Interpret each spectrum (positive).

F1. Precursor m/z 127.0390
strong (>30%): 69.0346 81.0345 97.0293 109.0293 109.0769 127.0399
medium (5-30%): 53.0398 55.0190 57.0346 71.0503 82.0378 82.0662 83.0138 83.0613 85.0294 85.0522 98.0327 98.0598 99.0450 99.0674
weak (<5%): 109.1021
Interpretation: Fragments with one fitting formula: 109.0293 C6H5O2+, 99.0450 C5H7O2+, 97.0293 C5H5O2+, 85.0294 C4H5O2+, 83.0138 C4H3O2+, 81.0345 C5H5O+, 71.0503 C4H7O+, 69.0346 C4H5O+. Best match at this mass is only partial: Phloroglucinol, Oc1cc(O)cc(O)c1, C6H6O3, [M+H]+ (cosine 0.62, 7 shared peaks). Observed at 6.1 min.

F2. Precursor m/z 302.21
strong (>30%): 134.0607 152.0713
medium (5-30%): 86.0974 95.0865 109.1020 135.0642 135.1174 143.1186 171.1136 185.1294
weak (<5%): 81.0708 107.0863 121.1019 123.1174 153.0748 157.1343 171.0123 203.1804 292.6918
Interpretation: Fragments with one fitting formula: 152.0713 C8H10NO2+, 143.1186 C7H15N2O+, 135.1174 C10H15+, 109.1020 C8H13+, 95.0865 C7H11+, 86.0974 C5H12N+. Observed at 6.2 min.

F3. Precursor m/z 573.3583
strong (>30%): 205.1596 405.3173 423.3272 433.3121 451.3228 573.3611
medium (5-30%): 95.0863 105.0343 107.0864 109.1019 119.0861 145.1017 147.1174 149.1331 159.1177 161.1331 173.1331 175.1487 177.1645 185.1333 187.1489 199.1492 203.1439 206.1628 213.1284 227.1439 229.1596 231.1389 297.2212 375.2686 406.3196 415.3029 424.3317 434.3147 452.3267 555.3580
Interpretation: Fragments with one fitting formula: 173.1331 C13H17+, 161.1331 C12H17+, 159.1177 C12H15+, 149.1331 C11H17+, 147.1174 C11H15+, 145.1017 C11H13+, 119.0861 C9H11+, 109.1019 C8H13+, 107.0864 C8H11+, 95.0863 C7H11+. Observed at 6.2 min.

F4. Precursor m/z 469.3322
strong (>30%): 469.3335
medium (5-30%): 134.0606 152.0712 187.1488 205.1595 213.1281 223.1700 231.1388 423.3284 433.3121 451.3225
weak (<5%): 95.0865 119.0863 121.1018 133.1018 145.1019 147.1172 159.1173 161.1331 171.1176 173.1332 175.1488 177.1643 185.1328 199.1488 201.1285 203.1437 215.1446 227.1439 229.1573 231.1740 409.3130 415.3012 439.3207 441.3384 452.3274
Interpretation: Fragments with one fitting formula: 173.1332 C13H17+, 171.1176 C13H15+, 161.1331 C12H17+, 159.1173 C12H15+, 147.1172 C11H15+, 145.1019 C11H13+, 133.1018 C10H13+, 121.1018 C9H13+, 119.0863 C9H11+, 95.0865 C7H11+. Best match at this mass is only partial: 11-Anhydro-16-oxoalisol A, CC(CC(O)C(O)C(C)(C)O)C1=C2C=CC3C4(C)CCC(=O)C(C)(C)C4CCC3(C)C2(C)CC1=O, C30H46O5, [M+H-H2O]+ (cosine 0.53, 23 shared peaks). Observed at 6.2 min.

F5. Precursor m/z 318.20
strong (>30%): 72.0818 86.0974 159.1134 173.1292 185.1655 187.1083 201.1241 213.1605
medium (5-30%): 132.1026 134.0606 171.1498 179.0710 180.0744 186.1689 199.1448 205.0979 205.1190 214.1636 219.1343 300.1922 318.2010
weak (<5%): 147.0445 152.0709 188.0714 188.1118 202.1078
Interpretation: Fragments with one fitting formula: 132.1026 C6H14NO2+, 86.0974 C5H12N+, 72.0818 C4H10N+. Possible markers: 86.0974 (leucine or isoleucine immonium). Observed at 6.3 min.

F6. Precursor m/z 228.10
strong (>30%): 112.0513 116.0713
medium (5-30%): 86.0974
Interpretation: Fragments with one fitting formula: 116.0713 C5H10NO2+, 86.0974 C5H12N+. Possible markers: 86.0974 (leucine or isoleucine immonium). Observed at 6.3 min.

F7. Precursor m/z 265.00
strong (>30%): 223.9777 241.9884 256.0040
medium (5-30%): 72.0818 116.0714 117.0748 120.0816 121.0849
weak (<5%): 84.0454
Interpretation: No confident match or formula. Observed at 6.3 min.

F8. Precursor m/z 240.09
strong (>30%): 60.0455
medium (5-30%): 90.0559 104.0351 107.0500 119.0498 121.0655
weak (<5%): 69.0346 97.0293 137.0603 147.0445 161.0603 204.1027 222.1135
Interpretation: Fragments with one fitting formula: 121.0655 C8H9O+, 107.0500 C7H7O+, 104.0351 C3H6NO3+, 90.0559 C3H8NO2+. Observed at 6.4 min.

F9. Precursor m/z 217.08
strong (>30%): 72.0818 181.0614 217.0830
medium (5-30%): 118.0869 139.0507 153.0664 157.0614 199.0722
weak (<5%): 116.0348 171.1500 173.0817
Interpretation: Fragments with one fitting formula: 118.0869 C5H12NO2+. Observed at 6.4 min.

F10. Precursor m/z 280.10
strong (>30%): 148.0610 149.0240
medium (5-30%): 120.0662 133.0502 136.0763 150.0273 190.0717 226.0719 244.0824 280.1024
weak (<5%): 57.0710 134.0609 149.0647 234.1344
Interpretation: Fragments with one fitting formula: 136.0763 C8H10NO+, 120.0662 C4H10NO3+. Observed at 6.5 min.

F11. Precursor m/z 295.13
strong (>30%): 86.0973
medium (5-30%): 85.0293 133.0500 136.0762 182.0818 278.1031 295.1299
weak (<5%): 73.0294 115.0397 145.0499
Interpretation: Fragments with one fitting formula: 86.0973 C5H12N+, 85.0293 C4H5O2+. Possible markers: 86.0973 (leucine or isoleucine immonium). Observed at 6.6 min.

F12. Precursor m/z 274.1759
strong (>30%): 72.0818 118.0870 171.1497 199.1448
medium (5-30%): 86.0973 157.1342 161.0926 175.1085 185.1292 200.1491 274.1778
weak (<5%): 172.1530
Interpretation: Fragments with one fitting formula: 161.0926 C6H13N2O3+, 118.0870 C5H12NO2+, 86.0973 C5H12N+, 72.0818 C4H10N+. Possible markers: 86.0973 (leucine or isoleucine immonium). Observed at 6.6 min.

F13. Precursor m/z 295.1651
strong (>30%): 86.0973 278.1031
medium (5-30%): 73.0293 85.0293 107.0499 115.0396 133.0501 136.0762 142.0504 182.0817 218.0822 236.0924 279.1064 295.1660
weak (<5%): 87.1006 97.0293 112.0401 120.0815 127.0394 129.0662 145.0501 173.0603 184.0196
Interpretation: Fragments with one fitting formula: 142.0504 C6H8NO3+, 115.0396 C5H7O3+, 107.0499 C7H7O+, 86.0973 C5H12N+, 85.0293 C4H5O2+, 73.0293 C3H5O2+. Possible markers: 86.0973 (leucine or isoleucine immonium). Observed at 6.6 min.

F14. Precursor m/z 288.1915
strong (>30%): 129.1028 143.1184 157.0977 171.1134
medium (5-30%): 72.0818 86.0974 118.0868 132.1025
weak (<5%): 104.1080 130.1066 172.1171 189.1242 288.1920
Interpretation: Fragments with one fitting formula: 132.1025 C6H14NO2+, 129.1028 C6H13N2O+, 118.0868 C5H12NO2+, 86.0974 C5H12N+, 72.0818 C4H10N+. Possible markers: 86.0974 (leucine or isoleucine immonium). Observed at 6.7 min.

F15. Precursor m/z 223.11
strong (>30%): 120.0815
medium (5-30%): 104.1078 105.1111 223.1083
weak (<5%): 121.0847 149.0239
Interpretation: Fragments with one fitting formula: 120.0815 C8H10N+, 104.1078 C5H14NO+. Possible markers: 120.0815 (phenylalanine immonium), 104.1078 (choline). Observed at 6.7 min.

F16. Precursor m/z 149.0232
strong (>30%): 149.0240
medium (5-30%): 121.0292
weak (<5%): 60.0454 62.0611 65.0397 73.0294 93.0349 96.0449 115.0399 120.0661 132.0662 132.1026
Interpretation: Fragments with one fitting formula: 73.0294 C3H5O2+, 60.0454 C2H6NO+. Observed at 6.7 min.

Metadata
Sample origin: Avena barbata
MS platform: Q Exactive
Preparation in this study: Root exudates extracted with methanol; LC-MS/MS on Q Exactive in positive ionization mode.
Run details: material: root exudate; setting: hydroponic culture; method: positive mode, MS/MS, Q Exactive; extract: methanol; time: 9 weeks
Study: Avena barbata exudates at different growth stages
